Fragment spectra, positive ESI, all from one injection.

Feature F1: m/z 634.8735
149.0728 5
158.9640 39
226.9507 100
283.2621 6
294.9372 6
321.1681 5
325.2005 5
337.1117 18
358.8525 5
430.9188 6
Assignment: Reads as inorganic or metal-containing ion. Retention 13.3 min.

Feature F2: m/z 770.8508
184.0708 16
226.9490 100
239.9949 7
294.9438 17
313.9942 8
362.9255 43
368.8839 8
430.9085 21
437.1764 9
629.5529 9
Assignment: Likely salt cluster ion: C11H7O18F6Na10+. This scan alone may not settle the call. Retention 13.3 min.

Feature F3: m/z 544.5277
90.9800 8
109.0973 6
232.1052 9
283.2631 100 C18H35O2+
284.2673 14
289.1859 7
291.2157 6
337.1144 18
338.1086 7
341.1537 6
Assignment: Ion formula probably C33H70NO4+. Retention 13.0 min.
Structure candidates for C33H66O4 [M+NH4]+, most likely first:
  0.11 2-(2-tridecoxyethoxy)ethyl hexadecanoate, CCCCCCCCCCCCCCCC(=O)OCCOCCOCCCCCCCCCCCCC
  0.89 not listed

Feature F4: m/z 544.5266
127.1115 7 C8H15O+
176.0148 5
199.1785 5
205.0442 5
261.1485 5
283.2616 100 C18H35O2+
284.2666 17
285.2677 5
303.2214 6
337.1025 19
Assignment: C33H70NO4+; most likely C33H66O4 as [M+NH4]+. No structure assigned. Retention 13.0 min.

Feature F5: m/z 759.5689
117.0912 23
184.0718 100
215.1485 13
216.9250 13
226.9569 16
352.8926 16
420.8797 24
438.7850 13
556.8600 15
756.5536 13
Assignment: Fragments with one fitting formula: 117.0912 C6H13O2+. Retention 13.2 min.

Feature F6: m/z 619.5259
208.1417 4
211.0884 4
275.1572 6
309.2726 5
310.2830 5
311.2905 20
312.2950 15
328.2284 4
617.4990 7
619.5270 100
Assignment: Ion formula probably C39H71O5+. This scan alone may not settle the call. Retention 12.9 min.

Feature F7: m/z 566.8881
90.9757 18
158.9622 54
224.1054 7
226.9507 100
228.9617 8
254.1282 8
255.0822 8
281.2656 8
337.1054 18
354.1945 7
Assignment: Reads as inorganic or metal-containing ion. Retention 13.3 min.

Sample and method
Species: Homo sapiens
Acquired on: maXis
Study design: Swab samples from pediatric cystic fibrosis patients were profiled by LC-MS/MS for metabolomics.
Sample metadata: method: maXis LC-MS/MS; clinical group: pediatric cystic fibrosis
Dataset: Pediatric CF samples
Keywords: Cystic fibrosis, pediatric
